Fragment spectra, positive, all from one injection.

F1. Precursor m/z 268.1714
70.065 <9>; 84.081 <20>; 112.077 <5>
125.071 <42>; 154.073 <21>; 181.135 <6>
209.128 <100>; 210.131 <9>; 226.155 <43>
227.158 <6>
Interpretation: Best ion formula, uncertain: C13H22N3O3+. (p = 0.57). Retention time: 3.0 min.

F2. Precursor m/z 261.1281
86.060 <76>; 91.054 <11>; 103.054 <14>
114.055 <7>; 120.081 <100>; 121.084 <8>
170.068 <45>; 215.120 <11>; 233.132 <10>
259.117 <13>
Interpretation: Best ion formula, uncertain: C14H17N2O3+. Likely class: Carboxylic acids and derivatives. This scan alone may not settle the call. (p = 0.88). Retention time: 3.2 min.

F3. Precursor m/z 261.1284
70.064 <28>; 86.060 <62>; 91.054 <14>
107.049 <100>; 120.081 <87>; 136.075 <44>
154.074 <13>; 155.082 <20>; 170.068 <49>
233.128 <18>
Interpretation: Best ion formula, uncertain: C14H17N2O3+. This scan alone may not settle the call. (p = 0.81). Retention time: 3.3 min.

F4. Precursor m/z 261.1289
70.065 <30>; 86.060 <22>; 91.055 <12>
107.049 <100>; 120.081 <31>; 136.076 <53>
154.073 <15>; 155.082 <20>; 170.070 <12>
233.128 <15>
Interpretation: [M+H]+ of C14H16N2O3; a weak lead is cyclo(tyrosyl-prolyl), O=C1NC(Cc2ccc(O)cc2)C(=O)N2CCCC12 or something close to it. This scan alone may not settle the call. (p = 0.62). Retention time: 3.3 min.
Possible structures for C14H16N2O3 [M+H]+ (probability): cyclo(tyrosyl-prolyl), O=C1NC(Cc2ccc(O)cc2)C(=O)N2CCCC12: 0.62 | not listed: 0.38

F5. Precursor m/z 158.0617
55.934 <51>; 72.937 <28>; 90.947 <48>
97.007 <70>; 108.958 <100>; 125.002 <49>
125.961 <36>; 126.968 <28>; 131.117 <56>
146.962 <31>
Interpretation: Best ion formula, uncertain: C10H8NO+. The call may need more than this one scan. Some main peaks are unassigned, so the spectrum may be mixed. Retention time: 3.3 min.

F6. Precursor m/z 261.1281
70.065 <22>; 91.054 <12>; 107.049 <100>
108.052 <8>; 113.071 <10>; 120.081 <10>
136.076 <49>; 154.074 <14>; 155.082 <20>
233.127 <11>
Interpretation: [M+H]+ of C14H16N2O3; probably cyclo(tyrosyl-prolyl), O=C1NC(Cc2ccc(O)cc2)C(=O)N2CCCC12 or a near isomer. Likely class: Carboxylic acids and derivatives. This scan alone may not settle the call. (p = 0.83). Retention time: 3.4 min.
Possible structures for C14H16N2O3 [M+H]+ (probability): cyclo(tyrosyl-prolyl), O=C1NC(Cc2ccc(O)cc2)C(=O)N2CCCC12: 0.83 | not listed: 0.17

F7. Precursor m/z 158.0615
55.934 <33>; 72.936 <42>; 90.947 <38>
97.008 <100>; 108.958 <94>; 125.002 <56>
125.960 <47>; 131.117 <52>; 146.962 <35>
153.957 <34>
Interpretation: Best ion formula, uncertain: C10H8NO+. The call may need more than this one scan. Some main peaks are unassigned, so the spectrum may be mixed. Retention time: 3.4 min.

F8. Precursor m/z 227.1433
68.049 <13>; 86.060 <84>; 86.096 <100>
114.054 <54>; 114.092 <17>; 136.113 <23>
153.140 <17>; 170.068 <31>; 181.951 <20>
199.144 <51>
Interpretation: Likely formula C11H18N2O3 ([M+H]+, ion C11H19N2O3+). Likely class: Carboxylic acids and derivatives. (p = 0.83). Retention time: 3.4 min.

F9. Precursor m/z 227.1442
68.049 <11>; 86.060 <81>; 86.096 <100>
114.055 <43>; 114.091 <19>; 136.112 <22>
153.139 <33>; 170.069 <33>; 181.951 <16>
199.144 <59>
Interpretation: Likely formula C11H18N2O3 ([M+H]+, ion C11H19N2O3+). (p = 0.83). Retention time: 3.5 min.

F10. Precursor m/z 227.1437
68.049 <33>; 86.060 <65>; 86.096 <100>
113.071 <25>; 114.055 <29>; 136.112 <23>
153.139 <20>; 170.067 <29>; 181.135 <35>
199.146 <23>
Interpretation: Likely formula C11H18N2O3 ([M+H]+, ion C11H19N2O3+). Likely class: Carboxylic acids and derivatives. (p = 0.81). Retention time: 3.5 min.

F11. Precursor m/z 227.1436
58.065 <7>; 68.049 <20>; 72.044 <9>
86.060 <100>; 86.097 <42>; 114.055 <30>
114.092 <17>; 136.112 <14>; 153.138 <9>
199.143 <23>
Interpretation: Likely formula C11H18N2O3 ([M+H]+, ion C11H19N2O3+). Likely class: Carboxylic acids and derivatives. (p = 0.85). Retention time: 3.7 min.

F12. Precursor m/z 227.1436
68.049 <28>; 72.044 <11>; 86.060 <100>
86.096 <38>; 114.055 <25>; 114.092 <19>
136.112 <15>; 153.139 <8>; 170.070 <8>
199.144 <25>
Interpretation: Likely formula C11H18N2O3 ([M+H]+, ion C11H19N2O3+). Likely class: Carboxylic acids and derivatives. (p = 0.85). Retention time: 3.8 min.

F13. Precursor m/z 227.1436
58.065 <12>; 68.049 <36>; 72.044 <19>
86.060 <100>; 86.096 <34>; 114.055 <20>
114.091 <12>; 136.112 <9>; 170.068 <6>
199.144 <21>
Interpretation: Likely formula C11H18N2O3 ([M+H]+, ion C11H19N2O3+). Likely class: Carboxylic acids and derivatives. (p = 0.85). Retention time: 3.8 min.

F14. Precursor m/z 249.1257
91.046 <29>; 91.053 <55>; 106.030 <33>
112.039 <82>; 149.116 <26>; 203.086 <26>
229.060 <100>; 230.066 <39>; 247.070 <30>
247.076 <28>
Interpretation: Best ion formula, uncertain: C11H18N2NaO3+. Another ion of the same compound would help confirm this. Some main peaks are unassigned, so the spectrum may be mixed. Retention time: 3.9 min.

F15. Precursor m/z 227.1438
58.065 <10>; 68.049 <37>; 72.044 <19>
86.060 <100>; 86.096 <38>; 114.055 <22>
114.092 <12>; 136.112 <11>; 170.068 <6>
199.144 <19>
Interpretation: Likely formula C11H18N2O3 ([M+H]+, ion C11H19N2O3+). Likely class: Carboxylic acids and derivatives. (p = 0.85). Retention time: 3.9 min.

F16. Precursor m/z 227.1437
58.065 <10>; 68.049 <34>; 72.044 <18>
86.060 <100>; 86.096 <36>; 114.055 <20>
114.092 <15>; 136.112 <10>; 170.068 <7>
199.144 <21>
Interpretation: Likely formula C11H18N2O3 ([M+H]+, ion C11H19N2O3+). This scan alone may not settle the call. (p = 0.77). Retention time: 3.9 min.

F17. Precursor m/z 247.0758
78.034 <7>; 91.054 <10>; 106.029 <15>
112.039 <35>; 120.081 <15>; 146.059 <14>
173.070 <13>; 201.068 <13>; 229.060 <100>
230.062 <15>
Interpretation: Likely formula C12H10N2O4 ([M+H]+, ion C12H11N2O4+). (p = 0.71). Retention time: 3.9 min.

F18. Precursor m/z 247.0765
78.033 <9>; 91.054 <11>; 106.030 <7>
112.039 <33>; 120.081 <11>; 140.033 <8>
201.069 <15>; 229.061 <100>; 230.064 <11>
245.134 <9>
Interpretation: Likely formula C12H10N2O4 ([M+H]+, ion C12H11N2O4+). (p = 0.71). Retention time: 4.0 min.

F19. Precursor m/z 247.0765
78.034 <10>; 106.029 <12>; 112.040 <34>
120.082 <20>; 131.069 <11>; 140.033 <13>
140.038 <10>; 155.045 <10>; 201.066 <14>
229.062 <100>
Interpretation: Likely formula C12H10N2O4 ([M+H]+, ion C12H11N2O4+). (p = 0.70). Retention time: 4.0 min.

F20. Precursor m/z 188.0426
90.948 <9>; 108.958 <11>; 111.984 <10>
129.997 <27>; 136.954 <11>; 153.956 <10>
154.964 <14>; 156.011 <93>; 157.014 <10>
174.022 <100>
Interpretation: Likely formula C7H9NO3S ([M+H]+, ion C7H10NO3S+). (p = 0.76). Retention time: 4.1 min.

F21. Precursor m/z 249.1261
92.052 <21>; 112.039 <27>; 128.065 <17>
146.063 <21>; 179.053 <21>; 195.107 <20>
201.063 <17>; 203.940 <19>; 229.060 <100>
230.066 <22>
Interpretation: The ion is C11H18N2NaO3+. Another ion of the same compound would help confirm this. Some main peaks are unassigned, so the spectrum may be mixed. Retention time: 4.1 min.

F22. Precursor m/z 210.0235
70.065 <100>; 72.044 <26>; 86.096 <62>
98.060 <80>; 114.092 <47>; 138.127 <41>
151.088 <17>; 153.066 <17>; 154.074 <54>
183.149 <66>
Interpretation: Best ion formula, uncertain: C7H9NNaO3S+. Another ion of the same compound would help confirm this. Some main peaks are unassigned, so the spectrum may be mixed. Retention time: 4.2 min.

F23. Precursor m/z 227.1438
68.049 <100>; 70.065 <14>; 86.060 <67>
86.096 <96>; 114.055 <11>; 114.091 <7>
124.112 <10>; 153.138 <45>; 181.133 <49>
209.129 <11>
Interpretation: Likely formula C11H18N2O3 ([M+H]+, ion C11H19N2O3+). Likely class: Carboxylic acids and derivatives. This scan alone may not settle the call. (p = 0.88). Retention time: 4.2 min.
Possible structures for C11H18N2O3 [M+H]+ (probability): CC(C)CC1NC(=O)C2C(O)CCN2C1=O: 0.22 | cyclo(L-Leu-L-4-Hyp), CC(C)CC1NC(=O)C2CC(O)CN2C1=O: 0.10 | cyclo(2-Hydroxy-Pro-Leu), CC(C)CC1NC(=O)C2(O)CCCN2C1=O: 0.07 | CCC(C)C1NC(=O)C2C(O)CCN2C1=O: 0.05 | CC(C)CC1N=C(O)C2CCC(O)N2C1=O: 0.05 | not listed: 0.51

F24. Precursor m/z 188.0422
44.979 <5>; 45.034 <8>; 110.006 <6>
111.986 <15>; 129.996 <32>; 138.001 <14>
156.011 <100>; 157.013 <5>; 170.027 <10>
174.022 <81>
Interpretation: Likely formula C7H9NO3S ([M+H]+, ion C7H10NO3S+). (p = 0.78). Retention time: 4.2 min.

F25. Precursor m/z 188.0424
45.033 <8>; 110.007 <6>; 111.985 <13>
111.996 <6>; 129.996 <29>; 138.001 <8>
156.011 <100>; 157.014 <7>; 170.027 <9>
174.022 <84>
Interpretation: Likely formula C7H9NO3S ([M+H]+, ion C7H10NO3S+). (p = 0.78). Retention time: 4.2 min.

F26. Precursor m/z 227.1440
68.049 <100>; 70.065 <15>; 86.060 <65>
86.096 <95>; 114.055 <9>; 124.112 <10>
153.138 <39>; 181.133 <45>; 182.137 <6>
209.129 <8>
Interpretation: Likely formula C11H18N2O3 ([M+H]+, ion C11H19N2O3+). This scan alone may not settle the call. (p = 0.76). Retention time: 4.3 min.
Possible structures for C11H18N2O3 [M+H]+ (probability): CC(C)CC1NC(=O)C2C(O)CCN2C1=O: 0.19 | cyclo(L-Leu-L-4-Hyp), CC(C)CC1NC(=O)C2CC(O)CN2C1=O: 0.09 | cyclo(2-Hydroxy-Pro-Leu), CC(C)CC1NC(=O)C2(O)CCCN2C1=O: 0.06 | CCC(C)C1NC(=O)C2C(O)CCN2C1=O: 0.05 | CC(C)CC1N=C(O)C2CCC(O)N2C1=O: 0.04 | not listed: 0.57

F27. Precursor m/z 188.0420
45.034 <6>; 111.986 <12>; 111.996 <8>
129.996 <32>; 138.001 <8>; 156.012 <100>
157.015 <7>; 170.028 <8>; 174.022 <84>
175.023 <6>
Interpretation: Likely formula C7H9NO3S ([M+H]+, ion C7H10NO3S+). (p = 0.78). Retention time: 4.3 min.

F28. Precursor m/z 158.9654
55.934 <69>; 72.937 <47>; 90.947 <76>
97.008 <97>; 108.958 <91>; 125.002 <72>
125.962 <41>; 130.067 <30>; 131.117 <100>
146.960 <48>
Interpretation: Likely inorganic or metal-containing ion. This scan alone may not settle the call. (p = 0.78). Retention time: 4.4 min.

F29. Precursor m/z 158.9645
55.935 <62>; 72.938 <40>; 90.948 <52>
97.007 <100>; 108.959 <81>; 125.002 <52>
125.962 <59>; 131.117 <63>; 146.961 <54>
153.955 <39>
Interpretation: Likely inorganic or metal-containing ion. (p = 0.80). Retention time: 4.5 min.

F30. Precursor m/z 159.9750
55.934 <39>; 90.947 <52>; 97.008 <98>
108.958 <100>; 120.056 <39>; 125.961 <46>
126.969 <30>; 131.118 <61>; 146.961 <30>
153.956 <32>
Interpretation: Likely inorganic or metal-containing ion. (p = 0.80). Retention time: 4.5 min.

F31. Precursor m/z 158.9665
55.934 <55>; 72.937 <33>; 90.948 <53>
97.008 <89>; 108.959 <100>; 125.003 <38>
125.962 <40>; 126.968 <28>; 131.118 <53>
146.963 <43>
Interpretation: Likely inorganic or metal-containing ion. This scan alone may not settle the call. (p = 0.78). Retention time: 4.5 min.

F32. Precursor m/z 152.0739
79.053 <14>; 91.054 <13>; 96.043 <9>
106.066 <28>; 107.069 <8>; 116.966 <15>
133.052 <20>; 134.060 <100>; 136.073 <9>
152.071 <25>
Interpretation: Likely formula C8H9NO2 ([M+H]+, ion C8H10NO2+). (p = 0.80). Retention time: 4.7 min.

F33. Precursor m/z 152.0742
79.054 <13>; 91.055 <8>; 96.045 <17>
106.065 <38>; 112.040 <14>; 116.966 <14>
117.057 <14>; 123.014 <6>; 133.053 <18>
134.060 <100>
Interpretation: Likely formula C8H9NO2 ([M+H]+, ion C8H10NO2+). (p = 0.81). Retention time: 4.7 min.

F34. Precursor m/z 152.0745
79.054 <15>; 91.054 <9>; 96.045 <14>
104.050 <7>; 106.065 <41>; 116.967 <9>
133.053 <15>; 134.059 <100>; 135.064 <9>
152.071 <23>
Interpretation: Likely formula C8H9NO2 ([M+H]+, ion C8H10NO2+). (p = 0.82). Retention time: 4.8 min.

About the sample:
Species: Salinispora arenicola
Mass spectrometer: QToF Bruker Impact 2
Medium: A1 solid agar medium
Extract: ethyl acetate
Time: 14 days
Setting: solid culture
Material: culture extract
Strain: SH-78
Project: Salinispora Arenicola Culture Solide 14 jours Acetate
Repository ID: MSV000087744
